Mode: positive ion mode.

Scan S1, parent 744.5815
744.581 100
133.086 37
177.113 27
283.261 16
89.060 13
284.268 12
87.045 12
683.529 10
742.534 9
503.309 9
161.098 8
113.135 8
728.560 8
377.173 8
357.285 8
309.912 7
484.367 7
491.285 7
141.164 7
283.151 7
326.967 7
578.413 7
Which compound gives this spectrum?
Low-mass fragments fit 141.164 C10H21+, 89.060 C4H9O2+, 87.045 C4H7O2+. Formula: undetermined. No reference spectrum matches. Retention 8.1 min.

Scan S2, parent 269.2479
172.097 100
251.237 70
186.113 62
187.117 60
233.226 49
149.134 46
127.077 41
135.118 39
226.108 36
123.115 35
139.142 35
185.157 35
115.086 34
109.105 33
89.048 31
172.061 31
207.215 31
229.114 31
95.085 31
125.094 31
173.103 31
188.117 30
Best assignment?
Mass differences fit H2O to 251.237, 2 H2O to 233.226. Best ion formula, uncertain: C17H33O2+. Some main peaks are unassigned, so the spectrum may be mixed. Retention 7.7 min.

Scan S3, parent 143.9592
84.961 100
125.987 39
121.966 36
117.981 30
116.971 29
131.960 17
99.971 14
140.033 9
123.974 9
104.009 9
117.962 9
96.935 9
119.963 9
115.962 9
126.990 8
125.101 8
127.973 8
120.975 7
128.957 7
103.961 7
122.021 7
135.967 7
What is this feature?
Likely inorganic or metal-containing ion. Retention 10.0 min.

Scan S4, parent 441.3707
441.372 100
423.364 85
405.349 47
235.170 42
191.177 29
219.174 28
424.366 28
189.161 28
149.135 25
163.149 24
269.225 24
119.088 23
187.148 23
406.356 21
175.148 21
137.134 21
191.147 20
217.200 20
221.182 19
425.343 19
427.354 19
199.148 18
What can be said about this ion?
Mass differences fit 2 H2O to 405.349. The ion is C30H49O2+. This scan alone may not settle the call. Retention 7.8 min.

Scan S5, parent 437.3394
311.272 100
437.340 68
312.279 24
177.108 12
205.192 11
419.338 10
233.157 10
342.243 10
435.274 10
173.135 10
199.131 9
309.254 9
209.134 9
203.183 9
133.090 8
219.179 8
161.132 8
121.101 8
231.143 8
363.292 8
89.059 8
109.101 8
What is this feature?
Low-mass fragments fit 161.132 C12H17+, 121.101 C9H13+, 109.101 C8H13+, 89.059 C4H9O2+. Formula: undetermined. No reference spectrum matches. Retention 8.1 min.

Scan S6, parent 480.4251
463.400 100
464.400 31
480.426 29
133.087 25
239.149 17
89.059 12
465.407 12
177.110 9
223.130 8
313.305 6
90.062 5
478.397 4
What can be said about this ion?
Low-mass fragments fit 133.087 C6H13O3+, 89.059 C4H9O2+. Formula: undetermined. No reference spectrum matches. Retention 8.2 min.

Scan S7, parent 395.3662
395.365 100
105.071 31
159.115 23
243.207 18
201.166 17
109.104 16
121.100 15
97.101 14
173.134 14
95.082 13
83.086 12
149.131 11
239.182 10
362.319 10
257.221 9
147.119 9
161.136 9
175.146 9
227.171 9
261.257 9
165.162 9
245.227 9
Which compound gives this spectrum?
Best ion formula, uncertain: C29H47+. This scan alone may not settle the call. Retention 8.2 min.

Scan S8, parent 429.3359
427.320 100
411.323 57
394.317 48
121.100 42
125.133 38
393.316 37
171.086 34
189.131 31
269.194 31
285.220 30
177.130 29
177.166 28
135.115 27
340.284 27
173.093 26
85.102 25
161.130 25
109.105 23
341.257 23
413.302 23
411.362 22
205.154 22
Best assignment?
Mass differences fit H2O to 411.323, 2 H2O to 393.316. Best ion formula, uncertain: C28H45O3+. Some main peaks are unassigned, so the spectrum may be mixed. Retention 7.6 min.

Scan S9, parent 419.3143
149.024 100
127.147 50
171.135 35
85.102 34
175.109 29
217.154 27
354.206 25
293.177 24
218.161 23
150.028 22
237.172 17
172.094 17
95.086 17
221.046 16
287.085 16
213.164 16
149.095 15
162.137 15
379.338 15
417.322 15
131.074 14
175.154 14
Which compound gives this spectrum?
The ion is C26H43O4+. This scan alone may not settle the call. Some main peaks are unassigned, so the spectrum may be mixed. Retention 9.0 min.

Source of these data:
Species: Homo sapiens
Mass spectrometer: maXis
Preparation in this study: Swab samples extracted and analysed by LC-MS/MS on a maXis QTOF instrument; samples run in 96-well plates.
Run details: material: skin of right hand
Project: Amazon skin and environmental samples
